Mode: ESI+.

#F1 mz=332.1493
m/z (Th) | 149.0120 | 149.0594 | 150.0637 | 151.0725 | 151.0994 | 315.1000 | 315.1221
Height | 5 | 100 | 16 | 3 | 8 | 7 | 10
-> C18H22NO5+; most likely C18H18O5 as [M+NH4]+. No structure assigned. Confidence 0.74. Elutes at 3.8 min.
Candidates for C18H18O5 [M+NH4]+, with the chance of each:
Diethylene glycol dibenzoate, O=C(OCCOCCOC(=O)c1ccccc1)c1ccccc1, p=0.39
none of these, p=0.61
Annotated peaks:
149.0594 = C9H9O2+
315.1221 = C18H19O5+ (NH3 lost)

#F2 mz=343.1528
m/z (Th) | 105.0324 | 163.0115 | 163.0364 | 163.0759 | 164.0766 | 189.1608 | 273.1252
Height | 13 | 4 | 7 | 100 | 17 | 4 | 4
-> [M+H]+ of C20H22O5; best candidate, uncertain: Di(propylene glycol) dibenzoate, CC(COCC(C)OC(=O)c1ccccc1)OC(=O)c1ccccc1. This scan alone may not settle the call. Confidence 0.57. Elutes at 3.7 min.
Candidates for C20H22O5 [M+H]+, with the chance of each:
Di(propylene glycol) dibenzoate, CC(COCC(C)OC(=O)c1ccccc1)OC(=O)c1ccccc1, p=0.57
2-(2-benzoyloxypropoxy)propyl benzoate, CC(COC(=O)c1ccccc1)OCC(C)OC(=O)c1ccccc1, p=0.05
none of these, p=0.38
Annotated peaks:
105.0324 = C7H5O+
163.0759 = C10H11O2+

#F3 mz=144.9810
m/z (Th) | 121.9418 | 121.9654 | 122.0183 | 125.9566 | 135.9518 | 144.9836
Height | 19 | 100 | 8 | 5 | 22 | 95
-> Ion formula probably C5H2N2NaS+. This scan alone may not settle the call. Much of the strong signal is not assigned to this ion. Elutes at 3.9 min.

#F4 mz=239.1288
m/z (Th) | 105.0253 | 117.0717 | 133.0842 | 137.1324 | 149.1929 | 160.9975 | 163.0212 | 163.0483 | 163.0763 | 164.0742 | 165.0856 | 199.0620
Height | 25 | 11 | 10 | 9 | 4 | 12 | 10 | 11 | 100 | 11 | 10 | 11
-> C13H19O4+; most likely C13H18O4 as [M+H]+. No structure assigned. This scan alone may not settle the call. Confidence 0.93. Elutes at 3.8 min.
Candidates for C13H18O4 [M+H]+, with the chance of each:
1-(2-hydroxypropoxy)propan-2-yl benzoate, CC(O)COCC(C)OC(=O)c1ccccc1, p=0.30
3-(3-hydroxypropoxy)propyl benzoate, O=C(OCCCOCCCO)c1ccccc1, p=0.11
2-(2-hydroxypropoxy)propyl benzoate, CC(O)COC(C)COC(=O)c1ccccc1, p=0.05
1-(1-hydroxypropan-2-yloxy)propan-2-yl benzoate, CC(CO)OCC(C)OC(=O)c1ccccc1, p=0.05
2-(1-hydroxypropan-2-yloxy)propyl benzoate, CC(CO)OC(C)COC(=O)c1ccccc1, p=0.03
none of these, p=0.46
Annotated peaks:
117.0717 = C9H9+
133.0842 = C6H13O3+
137.1324 = C10H17+
163.0763 = C10H11O2+ (C3H8O2 lost)

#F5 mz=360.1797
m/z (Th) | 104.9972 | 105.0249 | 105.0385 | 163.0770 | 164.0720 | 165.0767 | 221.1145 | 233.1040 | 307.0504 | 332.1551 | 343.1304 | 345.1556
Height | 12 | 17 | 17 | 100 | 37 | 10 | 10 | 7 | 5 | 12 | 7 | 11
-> Ion formula probably C20H26NO5+. Likely class: Benzene and substituted derivatives. This scan alone may not settle the call. Confidence 0.86. Elutes at 4.1 min.
Annotated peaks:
163.0770 = C10H11O2+
164.0720 = C9H10NO2+
221.1145 = C13H17O3+

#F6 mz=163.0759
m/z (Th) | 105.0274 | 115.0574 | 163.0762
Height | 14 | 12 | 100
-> The ion is C10H11O2+. This scan alone may not settle the call. Elutes at 4.2 min.

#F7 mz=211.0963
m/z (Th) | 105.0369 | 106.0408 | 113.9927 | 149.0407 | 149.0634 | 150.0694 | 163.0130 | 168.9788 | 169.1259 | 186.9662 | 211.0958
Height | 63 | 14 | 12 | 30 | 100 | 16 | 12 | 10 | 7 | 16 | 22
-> The ion is C11H15O4+. This scan alone may not settle the call. Much of the strong signal is not assigned to this ion. Elutes at 4.2 min.

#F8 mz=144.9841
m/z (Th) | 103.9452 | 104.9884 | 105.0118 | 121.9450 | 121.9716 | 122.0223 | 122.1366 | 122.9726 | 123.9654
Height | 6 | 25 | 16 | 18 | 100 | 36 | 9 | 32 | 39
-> Likely inorganic or metal-containing ion. Confidence 0.80. Elutes at 4.0 min.

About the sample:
MS platform: maXis
Run type: blank
Method: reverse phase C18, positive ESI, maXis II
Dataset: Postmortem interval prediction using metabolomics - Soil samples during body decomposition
